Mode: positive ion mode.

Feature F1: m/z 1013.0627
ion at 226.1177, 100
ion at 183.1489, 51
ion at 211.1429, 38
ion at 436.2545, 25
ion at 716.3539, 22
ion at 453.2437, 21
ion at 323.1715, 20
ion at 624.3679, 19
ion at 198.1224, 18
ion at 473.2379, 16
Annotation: Unassigned. Retention time: 4.9 min.

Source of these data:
Sample origin: Homo sapiens
Mass spectrometer: maXis
Sample metadata: clinical group: healthy; extract: methanol-water (4:1); material: breast milk; method: positive ESI, C18 RP-UPLC, maXis Impact, 5 uL injection
MassIVE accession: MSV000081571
